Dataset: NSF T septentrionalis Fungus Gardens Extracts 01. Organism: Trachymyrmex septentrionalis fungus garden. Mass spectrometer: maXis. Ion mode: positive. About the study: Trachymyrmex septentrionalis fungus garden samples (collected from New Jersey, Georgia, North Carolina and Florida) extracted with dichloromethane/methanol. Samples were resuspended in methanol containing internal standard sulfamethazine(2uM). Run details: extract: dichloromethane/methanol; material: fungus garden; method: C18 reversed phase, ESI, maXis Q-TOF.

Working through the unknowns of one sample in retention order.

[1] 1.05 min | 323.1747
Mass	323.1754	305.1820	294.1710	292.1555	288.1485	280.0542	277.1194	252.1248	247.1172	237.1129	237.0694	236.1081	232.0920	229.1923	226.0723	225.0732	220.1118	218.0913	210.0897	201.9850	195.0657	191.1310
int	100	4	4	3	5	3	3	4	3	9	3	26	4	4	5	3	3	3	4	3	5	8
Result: Ion formula probably C20H23N2O2+.

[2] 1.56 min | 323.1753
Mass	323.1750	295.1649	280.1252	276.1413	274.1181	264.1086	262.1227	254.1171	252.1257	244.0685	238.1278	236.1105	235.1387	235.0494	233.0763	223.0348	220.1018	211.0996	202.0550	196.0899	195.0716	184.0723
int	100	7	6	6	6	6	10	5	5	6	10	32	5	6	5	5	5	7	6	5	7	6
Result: Ion formula probably C20H23N2O2+.

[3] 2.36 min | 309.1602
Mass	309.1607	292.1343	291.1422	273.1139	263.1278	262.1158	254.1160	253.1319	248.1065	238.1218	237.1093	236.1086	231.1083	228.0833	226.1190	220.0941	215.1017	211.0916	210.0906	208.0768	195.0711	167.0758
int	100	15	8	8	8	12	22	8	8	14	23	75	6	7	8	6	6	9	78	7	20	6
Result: Ion formula probably C19H21N2O2+.

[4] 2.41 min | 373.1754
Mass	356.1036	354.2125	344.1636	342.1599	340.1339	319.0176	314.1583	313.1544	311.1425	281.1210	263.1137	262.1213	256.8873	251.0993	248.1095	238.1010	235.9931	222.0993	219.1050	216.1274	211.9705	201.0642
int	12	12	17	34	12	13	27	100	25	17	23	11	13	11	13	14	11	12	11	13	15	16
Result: Ion formula probably C20H25N2O5+.

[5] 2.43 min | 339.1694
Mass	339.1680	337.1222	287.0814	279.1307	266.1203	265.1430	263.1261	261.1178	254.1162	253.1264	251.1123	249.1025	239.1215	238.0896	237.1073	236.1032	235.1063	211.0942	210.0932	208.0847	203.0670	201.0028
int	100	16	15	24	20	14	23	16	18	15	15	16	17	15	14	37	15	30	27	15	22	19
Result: Ion formula probably C20H23N2O3+. Much of the strong signal is not assigned to this ion.

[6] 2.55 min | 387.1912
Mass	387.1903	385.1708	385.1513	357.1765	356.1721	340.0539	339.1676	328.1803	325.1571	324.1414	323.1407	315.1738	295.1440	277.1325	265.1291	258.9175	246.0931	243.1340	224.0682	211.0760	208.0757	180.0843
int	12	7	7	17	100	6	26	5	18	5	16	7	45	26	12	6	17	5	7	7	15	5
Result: Ion C21H27N2O5+, likely [M+H]+ of C21H26N2O5; structure open. Likely class: Gelsemium alkaloids. Confidence 0.78.
Peak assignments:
208.0757 C14H10NO+
211.0760 C14H11O2+
243.1340 C11H19N2O4+
277.1325 C18H17N2O+
295.1440 C18H19N2O2+ loss of C3H8O3
356.1721 C20H24N2O4+•
387.1903 C21H27N2O5+ (precursor)

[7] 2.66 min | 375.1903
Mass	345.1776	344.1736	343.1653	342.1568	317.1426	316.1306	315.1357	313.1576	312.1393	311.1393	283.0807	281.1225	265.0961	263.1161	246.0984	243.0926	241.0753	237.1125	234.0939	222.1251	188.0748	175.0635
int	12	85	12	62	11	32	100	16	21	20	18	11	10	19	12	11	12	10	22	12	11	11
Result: Ion C20H27N2O5+, likely [M+H]+ of C20H26N2O5; structure open. A better scan would help confirm this. Confidence 0.77.
Peak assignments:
175.0635 C10H9NO2+•
222.1251 C13H18O3+•
237.1125 C13H17O4+
243.0926 C17H11N2+
246.0984 C13H14N2O3+•
263.1161 C14H17NO4+•
311.1393 C18H19N2O3+ loss of C2H8O2
316.1306 C18H20O5+•
342.1568 C19H22N2O4+•
343.1653 C19H23N2O4+ loss of CH4O
344.1736 C19H24N2O4+•
Structure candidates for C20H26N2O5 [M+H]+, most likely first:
CCC1NC2CC3(C(=O)N(OC)c4cc(OC)ccc43)C3OCC2C1C3O: 0.15
other: 0.85

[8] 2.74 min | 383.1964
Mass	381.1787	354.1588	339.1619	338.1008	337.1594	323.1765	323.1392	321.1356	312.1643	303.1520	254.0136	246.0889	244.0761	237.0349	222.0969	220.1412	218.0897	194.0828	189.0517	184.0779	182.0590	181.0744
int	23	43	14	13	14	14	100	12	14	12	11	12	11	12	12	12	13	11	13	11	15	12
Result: Ion C22H27N2O4+, likely [M+H]+ of C22H26N2O4; structure open. Confidence 0.78.
Peak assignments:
182.0590 C12H8NO+
194.0828 C13H10N2+•
246.0889 C14H14O4+•
321.1356 C20H19NO3+•
323.1392 C19H19N2O3+ loss of C3H8O
323.1765 C20H23N2O2+ loss of C2H4O2
354.1588 C20H22N2O4+•

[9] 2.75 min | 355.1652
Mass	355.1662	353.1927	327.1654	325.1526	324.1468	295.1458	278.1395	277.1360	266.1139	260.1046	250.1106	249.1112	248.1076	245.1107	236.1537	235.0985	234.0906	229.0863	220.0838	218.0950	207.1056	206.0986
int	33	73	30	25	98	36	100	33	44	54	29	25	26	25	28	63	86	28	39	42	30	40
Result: Ion formula probably C20H23N2O4+.

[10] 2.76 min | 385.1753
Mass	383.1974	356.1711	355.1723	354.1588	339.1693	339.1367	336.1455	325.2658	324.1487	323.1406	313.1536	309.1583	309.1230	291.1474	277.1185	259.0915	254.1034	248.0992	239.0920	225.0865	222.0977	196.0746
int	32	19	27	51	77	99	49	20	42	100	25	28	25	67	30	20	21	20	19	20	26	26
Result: Ion formula probably C21H25N2O5+.

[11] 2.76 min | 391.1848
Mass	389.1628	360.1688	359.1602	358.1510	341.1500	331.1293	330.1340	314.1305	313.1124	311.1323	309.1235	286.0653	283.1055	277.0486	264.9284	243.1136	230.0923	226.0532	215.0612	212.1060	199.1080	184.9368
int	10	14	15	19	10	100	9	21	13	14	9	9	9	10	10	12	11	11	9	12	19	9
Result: Ion C20H27N2O6+, likely [M+H]+ of C20H26N2O6; structure open. A better scan would help confirm this. Confidence 0.72.
Peak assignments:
199.1080 C9H15N2O3+
212.1060 C14H14NO+
243.1136 C14H15N2O2+
309.1235 C18H17N2O3+ loss of C2H10O3
330.1340 C18H20NO5+ loss of C2H7NO
331.1293 C17H19N2O5+ loss of C3H8O
341.1500 C19H21N2O4+ loss of CH6O2
358.1510 C19H22N2O5+•
359.1602 C19H23N2O5+ loss of CH4O
360.1688 C19H24N2O5+•

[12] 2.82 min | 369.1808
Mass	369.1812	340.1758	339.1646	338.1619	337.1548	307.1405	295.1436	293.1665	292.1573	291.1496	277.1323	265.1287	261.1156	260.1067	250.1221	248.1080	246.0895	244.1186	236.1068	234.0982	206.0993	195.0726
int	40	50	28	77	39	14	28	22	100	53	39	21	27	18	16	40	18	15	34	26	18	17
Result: Ion C21H25N2O4+, likely [M+H]+ of C21H24N2O4; structure open. Confidence 0.72.
Peak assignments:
236.1068 C16H14NO+
246.0895 C14H14O4+•
250.1221 C17H16NO+
260.1067 C18H14NO+
261.1156 C18H15NO+•
277.1323 C18H17N2O+ loss of C3H8O3
291.1496 C19H19N2O+ loss of C2H6O3
292.1573 C19H20N2O+•
295.1436 C18H19N2O2+ loss of C3H6O2
337.1548 C20H21N2O3+ loss of CH4O
338.1619 C20H22N2O3+•
369.1812 C21H25N2O4+ (precursor)
Structure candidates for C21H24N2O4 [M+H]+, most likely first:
Baloxine, COC(=O)C1=C2Nc3ccccc3C23CCN2CC(=O)CC(C(C)O)(C1)C23: 0.09
CON1C(=O)C2(CC3C4COC2CC4C(C(C)=O)=CN3C)c2ccccc21: 0.03
other: 0.88

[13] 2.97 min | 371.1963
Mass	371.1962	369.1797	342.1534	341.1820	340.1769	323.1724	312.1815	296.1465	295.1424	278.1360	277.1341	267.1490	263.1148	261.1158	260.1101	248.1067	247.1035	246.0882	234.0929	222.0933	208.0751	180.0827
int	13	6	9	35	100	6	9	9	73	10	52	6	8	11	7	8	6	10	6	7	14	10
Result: [M+H]+ of C21H26N2O4; a weak lead is CON1C(=O)C2(c3ccccc31)C1CC3C(CO1)C1C2C3(C(C)O)CN1C or something close to it. Confidence 0.50.
Peak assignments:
208.0751 C14H10NO+
261.1158 C18H15NO+•
267.1490 C17H19N2O+
277.1341 C18H17N2O+ loss of C3H10O3
295.1424 C18H19N2O2+ loss of C3H8O2
340.1769 C20H24N2O3+•
371.1962 C21H27N2O4+ (precursor)
Structure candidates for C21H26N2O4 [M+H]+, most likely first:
CON1C(=O)C2(c3ccccc31)C1CC3C(CO1)C1C2C3(C(C)O)CN1C: 0.35
other: 0.65

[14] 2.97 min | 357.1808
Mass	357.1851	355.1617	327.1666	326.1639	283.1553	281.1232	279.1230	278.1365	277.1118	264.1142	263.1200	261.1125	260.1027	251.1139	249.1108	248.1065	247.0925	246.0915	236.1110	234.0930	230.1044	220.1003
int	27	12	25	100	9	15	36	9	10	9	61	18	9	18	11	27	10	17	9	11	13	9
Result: Ion formula probably C20H25N2O4+.

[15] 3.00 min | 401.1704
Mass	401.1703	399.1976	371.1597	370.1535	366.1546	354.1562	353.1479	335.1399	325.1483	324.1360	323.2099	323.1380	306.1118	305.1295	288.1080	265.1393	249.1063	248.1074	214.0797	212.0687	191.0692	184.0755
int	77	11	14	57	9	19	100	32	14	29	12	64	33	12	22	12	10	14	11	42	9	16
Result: Ion C21H25N2O6+, likely [M+H]+ of C21H24N2O6; structure open. Confidence 0.70.
Peak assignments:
184.0755 C12H10NO+
191.0692 C11H11O3+
212.0687 C10H12O5+•
248.1074 C17H14NO+
305.1295 C19H17N2O2+ loss of C2H8O4
306.1118 C19H16NO3+ loss of C2H9NO3
323.1380 C19H19N2O3+ loss of C2H6O3
324.1360 C20H20O4+•
335.1399 C20H19N2O3+ loss of CH6O3
353.1479 C20H21N2O4+ loss of CH4O2
354.1562 C20H22N2O4+•
370.1535 C20H22N2O5+•
401.1703 C21H25N2O6+ (precursor)

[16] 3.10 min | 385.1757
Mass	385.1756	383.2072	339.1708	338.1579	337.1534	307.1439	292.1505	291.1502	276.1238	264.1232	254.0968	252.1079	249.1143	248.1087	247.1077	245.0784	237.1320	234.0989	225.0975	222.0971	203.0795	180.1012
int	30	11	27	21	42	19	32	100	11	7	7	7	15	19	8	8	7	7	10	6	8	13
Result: Ion C21H25N2O5+, likely [M+H]+ of C21H24N2O5; structure open. Confidence 0.78.
Peak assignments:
180.1012 C10H14NO2+
247.1077 C13H15N2O3+
249.1143 C17H15NO+•
254.0968 C19H12N+
264.1232 C14H18NO4+
276.1238 C15H18NO4+
291.1502 C19H19N2O+ loss of C2H6O4
307.1439 C19H19N2O2+ loss of C2H6O3
337.1534 C20H21N2O3+ loss of CH4O2
339.1708 C20H23N2O3+ loss of CH2O2
385.1756 C21H25N2O5+ (precursor)

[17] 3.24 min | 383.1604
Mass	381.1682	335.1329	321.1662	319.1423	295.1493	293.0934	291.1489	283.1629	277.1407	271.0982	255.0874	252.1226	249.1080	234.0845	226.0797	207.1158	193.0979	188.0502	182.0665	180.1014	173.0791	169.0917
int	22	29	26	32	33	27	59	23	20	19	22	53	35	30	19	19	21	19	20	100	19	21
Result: Ion formula probably C21H23N2O5+. Another ion of the same compound would help confirm this.

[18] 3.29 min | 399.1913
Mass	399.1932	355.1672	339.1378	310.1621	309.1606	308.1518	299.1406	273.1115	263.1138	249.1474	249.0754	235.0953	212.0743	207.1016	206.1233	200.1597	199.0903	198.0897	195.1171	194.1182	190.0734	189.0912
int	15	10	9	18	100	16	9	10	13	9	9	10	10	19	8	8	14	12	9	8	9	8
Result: Ion formula probably C22H27N2O5+. Confidence 0.78.
Peak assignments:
189.0912 C12H13O2+
194.1182 C11H16NO2+
195.1171 C15H15+
207.1016 C12H15O3+
235.0953 C13H15O4+
249.0754 C13H13O5+
249.1474 C15H21O3+
263.1138 C14H17NO4+•
273.1115 C16H17O4+
308.1518 C19H20N2O2+•
309.1606 C19H21N2O2+ loss of C3H6O3
399.1932 C22H27N2O5+ (precursor)

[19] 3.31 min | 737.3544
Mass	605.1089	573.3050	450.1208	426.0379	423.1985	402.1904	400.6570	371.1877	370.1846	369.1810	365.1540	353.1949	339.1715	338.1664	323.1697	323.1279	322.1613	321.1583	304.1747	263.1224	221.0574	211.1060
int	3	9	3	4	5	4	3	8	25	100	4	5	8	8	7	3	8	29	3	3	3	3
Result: Ion formula probably C42H49N4O8+. Confidence 0.73.
Peak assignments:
321.1583 C20H21N2O2+
339.1715 C20H23N2O3+
353.1949 C19H29O6+
365.1540 C26H21O2+
369.1810 C21H25N2O4+
573.3050 C33H41N4O5+

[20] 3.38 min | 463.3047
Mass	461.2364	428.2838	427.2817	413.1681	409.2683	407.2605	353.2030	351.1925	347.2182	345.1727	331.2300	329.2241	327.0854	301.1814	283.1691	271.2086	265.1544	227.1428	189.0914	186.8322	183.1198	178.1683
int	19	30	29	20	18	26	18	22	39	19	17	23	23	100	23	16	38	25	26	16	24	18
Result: Ion formula C27H43O6+; adduct and structure open. Much of the strong signal is not assigned to this ion.

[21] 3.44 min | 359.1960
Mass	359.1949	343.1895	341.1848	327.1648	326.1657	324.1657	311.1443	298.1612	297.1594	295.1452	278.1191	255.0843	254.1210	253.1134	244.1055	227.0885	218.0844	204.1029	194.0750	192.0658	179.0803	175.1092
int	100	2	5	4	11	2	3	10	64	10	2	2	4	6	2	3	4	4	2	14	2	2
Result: Ion C20H27N2O4+, likely [M+H]+ of C20H26N2O4; structure open. Confidence 0.79.
Peak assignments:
192.0658 C10H10NO3+
295.1452 C18H19N2O2+ loss of C2H8O2
297.1594 C18H21N2O2+ loss of C2H6O2
341.1848 C20H25N2O3+ loss of H2O
359.1949 C20H27N2O4+ (precursor)

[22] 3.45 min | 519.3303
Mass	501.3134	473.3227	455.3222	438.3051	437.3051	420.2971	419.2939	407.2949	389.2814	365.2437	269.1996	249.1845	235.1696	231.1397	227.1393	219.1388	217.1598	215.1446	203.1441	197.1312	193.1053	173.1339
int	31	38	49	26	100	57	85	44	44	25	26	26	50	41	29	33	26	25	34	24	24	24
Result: Ion formula probably C30H47O7+. A better scan would help confirm this.
